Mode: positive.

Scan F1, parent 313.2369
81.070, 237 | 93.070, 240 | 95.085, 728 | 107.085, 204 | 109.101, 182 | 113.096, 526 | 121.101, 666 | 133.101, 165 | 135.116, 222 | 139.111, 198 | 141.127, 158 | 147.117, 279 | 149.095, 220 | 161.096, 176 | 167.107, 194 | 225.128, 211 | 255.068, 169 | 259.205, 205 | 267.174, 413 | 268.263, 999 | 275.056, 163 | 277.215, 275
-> Ion C18H33O4+, likely [M+H]+ of C18H32O4; structure open. RT 893 s.
Annotated peaks: 81.070 = C6H9+ | 93.070 = C7H9+ | 95.085 = C7H11+ | 107.085 = C8H11+ | 109.101 = C8H13+ | 113.096 = C7H13O+ | 121.101 = C9H13+ | 133.101 = C10H13+ | 135.116 = C10H15+ | 139.111 = C9H15O+ | 141.127 = C9H17O+ | 147.117 = C11H15+ | 149.095 = C10H13O+ | 161.096 = C11H13O+ | 167.107 = C10H15O2+ | 259.205 = C18H27O+ loss of 3 H2O | 277.215 = C18H29O2+ loss of 2 H2O

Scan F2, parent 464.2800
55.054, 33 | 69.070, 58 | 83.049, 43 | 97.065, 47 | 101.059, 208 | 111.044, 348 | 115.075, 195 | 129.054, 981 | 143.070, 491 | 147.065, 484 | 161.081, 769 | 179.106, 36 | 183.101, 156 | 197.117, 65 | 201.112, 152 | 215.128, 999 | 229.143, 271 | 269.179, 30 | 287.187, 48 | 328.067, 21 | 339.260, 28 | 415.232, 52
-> Fragments with one fitting formula: 161.081 C7H13O4+, 147.065 C6H11O4+, 143.070 C7H11O3+, 129.054 C6H9O3+, 115.075 C6H11O2+, 111.044 C6H7O2+, 101.059 C5H9O2+, 69.070 C5H9+. Ranked ion formulas (unconfirmed): C29H38NO4+ 0.38. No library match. RT 961 s.

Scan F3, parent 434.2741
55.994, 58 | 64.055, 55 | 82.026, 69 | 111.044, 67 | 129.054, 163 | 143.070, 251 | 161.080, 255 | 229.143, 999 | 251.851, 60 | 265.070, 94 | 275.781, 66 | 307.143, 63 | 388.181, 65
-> Ion formula probably C21H40NO8+. RT 1026 s.
Annotated peaks: 111.044 = C6H7O2+ | 129.054 = C6H9O3+ | 143.070 = C7H11O3+ | 161.080 = C7H13O4+ | 229.143 = C12H21O4+

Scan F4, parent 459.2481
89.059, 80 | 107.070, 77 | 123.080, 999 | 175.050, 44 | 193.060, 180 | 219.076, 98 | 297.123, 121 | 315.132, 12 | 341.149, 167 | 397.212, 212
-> Ion C25H35N2O6+, likely [M+H]+ of C25H34N2O6; structure open. RT 1003 s.
Annotated peaks: 107.070 = C4H11O3+ | 123.080 = C8H11O+ | 175.050 = C9H7N2O2+ | 193.060 = C9H9N2O3+ | 219.076 = C11H11N2O3+ | 297.123 = C17H17N2O3+ | 341.149 = C19H21N2O4+ | 397.212 = C23H29N2O4+ loss of C2H6O2

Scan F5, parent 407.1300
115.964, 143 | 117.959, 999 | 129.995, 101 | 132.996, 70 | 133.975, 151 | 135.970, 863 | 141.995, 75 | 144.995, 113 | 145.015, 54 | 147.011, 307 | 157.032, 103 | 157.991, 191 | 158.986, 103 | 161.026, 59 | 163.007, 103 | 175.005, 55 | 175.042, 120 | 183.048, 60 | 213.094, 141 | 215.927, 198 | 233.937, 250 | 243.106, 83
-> Ranked ion formulas (unconfirmed): C16H27N2O6S2+ 0.12. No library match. RT 1464 s.

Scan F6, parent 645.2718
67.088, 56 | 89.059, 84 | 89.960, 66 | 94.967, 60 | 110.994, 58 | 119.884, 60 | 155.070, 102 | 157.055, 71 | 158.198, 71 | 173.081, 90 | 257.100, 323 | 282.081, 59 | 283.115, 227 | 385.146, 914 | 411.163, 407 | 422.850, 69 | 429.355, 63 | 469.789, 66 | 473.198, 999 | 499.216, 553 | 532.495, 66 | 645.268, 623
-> Fragments with one fitting formula: 155.070 C8H11O3+, 89.059 C4H9O2+. No formula scored well. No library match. RT 735 s.

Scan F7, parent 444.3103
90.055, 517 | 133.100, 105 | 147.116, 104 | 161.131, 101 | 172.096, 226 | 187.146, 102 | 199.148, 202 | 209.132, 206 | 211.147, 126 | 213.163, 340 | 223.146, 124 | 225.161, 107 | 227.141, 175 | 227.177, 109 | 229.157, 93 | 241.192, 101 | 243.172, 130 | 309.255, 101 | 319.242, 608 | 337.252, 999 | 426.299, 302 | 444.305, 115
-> [M+H-2H2O]+ of C27H45NO6; probably Ala-CA, CC(NC(=O)CCC(C)C1CCC2C3C(O)CC4CC(O)CCC4(C)C3CC(O)C12C)C(=O)O or a near isomer. Class: Steroids and steroid derivatives. RT 939 s.
Possible structures for C27H45NO6 [M+H-2H2O]+ (probability): Ala-CA, CC(NC(=O)CCC(C)C1CCC2C3C(O)CC4CC(O)CCC4(C)C3CC(O)C12C)C(=O)O (0.22) | Cholylsarcosine, CC(CCC(=O)N(C)CC(=O)O)C1CCC2C3C(O)CC4CC(O)CCC4(C)C3CC(O)C12C (0.16) | none of these (0.62)
Annotated peaks: 90.055 = C3H8NO2+ | 133.100 = C10H13+ | 147.116 = C11H15+ | 172.096 = C8H14NO3+ | 199.148 = C15H19+ | 209.132 = C16H17+ | 211.147 = C16H19+ | 213.163 = C16H21+ | 319.242 = C24H31+ | 337.252 = C24H33O+ | 426.299 = C27H40NO3+ loss of H2O | 444.305 = C27H42NO4+ (precursor)

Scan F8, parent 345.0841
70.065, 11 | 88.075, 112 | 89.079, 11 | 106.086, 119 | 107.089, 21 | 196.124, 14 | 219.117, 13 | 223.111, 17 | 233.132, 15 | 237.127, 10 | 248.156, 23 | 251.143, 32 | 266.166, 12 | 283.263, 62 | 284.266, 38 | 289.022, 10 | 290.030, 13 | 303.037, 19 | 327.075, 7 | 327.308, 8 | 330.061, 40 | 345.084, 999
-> Precursor loses C3H6 to 303.037. Fragments with one fitting formula: 106.086 C4H12NO2+, 88.075 C4H10NO+, 70.065 C4H8N+. No formula scored well. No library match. RT 1186 s.

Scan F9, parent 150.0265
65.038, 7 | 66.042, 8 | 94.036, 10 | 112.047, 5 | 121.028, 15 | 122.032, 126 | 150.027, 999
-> Precursor loses CO to 122.032. No formula scored well. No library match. RT 1083 s.

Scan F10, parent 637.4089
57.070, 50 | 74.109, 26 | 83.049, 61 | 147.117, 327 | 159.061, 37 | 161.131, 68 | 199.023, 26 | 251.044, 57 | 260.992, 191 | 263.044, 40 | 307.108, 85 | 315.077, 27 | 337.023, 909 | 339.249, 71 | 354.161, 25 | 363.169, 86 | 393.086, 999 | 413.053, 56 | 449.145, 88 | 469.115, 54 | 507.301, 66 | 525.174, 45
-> Fragments with one fitting formula: 147.117 C11H15+, 83.049 C5H7O+. No formula scored well. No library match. RT 1288 s.

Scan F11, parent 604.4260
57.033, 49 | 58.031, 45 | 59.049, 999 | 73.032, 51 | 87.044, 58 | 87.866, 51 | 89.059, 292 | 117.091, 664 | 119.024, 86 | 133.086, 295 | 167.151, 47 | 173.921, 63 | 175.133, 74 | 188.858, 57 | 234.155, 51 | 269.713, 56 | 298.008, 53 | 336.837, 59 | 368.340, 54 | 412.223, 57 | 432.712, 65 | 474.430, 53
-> Ion formula probably C28H62NO12+. The call may need more than this one scan. RT 684 s.
Annotated peaks: 57.033 = C3H5O+ | 59.049 = C3H7O+ | 87.044 = C4H7O2+ | 89.059 = C4H9O2+ | 117.091 = C6H13O2+ | 133.086 = C6H13O3+ | 175.133 = C9H19O3+

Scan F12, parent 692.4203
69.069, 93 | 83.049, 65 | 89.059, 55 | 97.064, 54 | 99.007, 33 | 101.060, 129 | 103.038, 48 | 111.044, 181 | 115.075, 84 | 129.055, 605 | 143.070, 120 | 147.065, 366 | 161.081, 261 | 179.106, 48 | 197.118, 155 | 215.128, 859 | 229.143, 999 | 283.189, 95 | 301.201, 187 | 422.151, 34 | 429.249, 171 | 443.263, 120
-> Fragments with one fitting formula: 161.081 C7H13O4+, 147.065 C6H11O4+, 143.070 C7H11O3+, 129.055 C6H9O3+, 115.075 C6H11O2+, 111.044 C6H7O2+, 101.060 C5H9O2+, 97.064 C6H9O+, 89.059 C4H9O2+, 83.049 C5H7O+, 69.069 C5H9+. No formula scored well. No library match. RT 1158 s.

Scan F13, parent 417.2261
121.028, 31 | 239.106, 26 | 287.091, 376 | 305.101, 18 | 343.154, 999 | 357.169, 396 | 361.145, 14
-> Ion C24H33O6+, likely [M+H]+ of C24H32O6; structure open. RT 1230 s.
Annotated peaks: 287.091 = C16H15O5+ | 343.154 = C20H23O5+ loss of C4H10O | 357.169 = C21H25O5+ loss of C3H8O

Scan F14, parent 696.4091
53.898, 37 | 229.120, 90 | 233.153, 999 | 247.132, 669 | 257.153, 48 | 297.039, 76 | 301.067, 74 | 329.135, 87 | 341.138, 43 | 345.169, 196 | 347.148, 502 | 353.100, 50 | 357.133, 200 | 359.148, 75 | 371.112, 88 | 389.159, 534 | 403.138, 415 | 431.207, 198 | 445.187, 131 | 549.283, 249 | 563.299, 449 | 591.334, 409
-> Ion formula probably C40H58NO9+. RT 1224 s.
Annotated peaks: 233.153 = C15H21O2+ | 247.132 = C15H19O3+ | 257.153 = C17H21O2+ | 297.039 = C16H9O6+ | 341.138 = C20H21O5+ | 345.169 = C20H25O5+ | 347.148 = C19H23O6+ | 357.133 = C20H21O6+ | 359.148 = C20H23O6+ | 371.112 = C20H19O7+ | 389.159 = C21H25O7+ | 403.138 = C21H23O8+ | 431.207 = C27H29NO4+• | 549.283 = C33H41O7+ | 563.299 = C34H43O7+ | 591.334 = C39H45NO4+•

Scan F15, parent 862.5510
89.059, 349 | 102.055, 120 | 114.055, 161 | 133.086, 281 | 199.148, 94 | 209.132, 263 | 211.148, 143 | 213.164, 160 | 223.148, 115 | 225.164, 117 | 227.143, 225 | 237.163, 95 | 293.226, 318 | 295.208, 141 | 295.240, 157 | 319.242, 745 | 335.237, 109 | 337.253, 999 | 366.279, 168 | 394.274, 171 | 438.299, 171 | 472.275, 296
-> Fragments with one fitting formula: 133.086 C6H13O3+, 114.055 C5H8NO2+, 102.055 C4H8NO2+, 89.059 C4H9O2+. No formula scored well. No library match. RT 830 s.

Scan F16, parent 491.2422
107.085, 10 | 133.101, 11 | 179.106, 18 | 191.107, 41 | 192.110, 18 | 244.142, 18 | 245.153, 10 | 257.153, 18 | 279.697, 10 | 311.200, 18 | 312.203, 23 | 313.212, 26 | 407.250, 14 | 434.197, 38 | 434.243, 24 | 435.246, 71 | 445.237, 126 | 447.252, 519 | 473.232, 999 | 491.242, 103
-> Ion formula probably C30H35O6+. RT 1240 s.
Annotated peaks: 191.107 = C12H15O2+ | 445.237 = C29H33O4+ loss of CH2O2 | 447.252 = C29H35O4+ loss of CO2 | 473.232 = C30H33O5+ loss of H2O | 491.242 = C30H35O6+ (precursor)

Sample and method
Source given for the study: environmental samples
MS platform: Q Exactive
Preparation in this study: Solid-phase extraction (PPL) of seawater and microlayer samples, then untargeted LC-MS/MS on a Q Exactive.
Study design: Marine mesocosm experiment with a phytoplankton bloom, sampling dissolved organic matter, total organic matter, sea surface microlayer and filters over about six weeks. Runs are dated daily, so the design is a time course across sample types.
Material: sea surface microlayer
Extract: solid-phase extraction (PPL)
Setting: seaspray mesocosm
Study: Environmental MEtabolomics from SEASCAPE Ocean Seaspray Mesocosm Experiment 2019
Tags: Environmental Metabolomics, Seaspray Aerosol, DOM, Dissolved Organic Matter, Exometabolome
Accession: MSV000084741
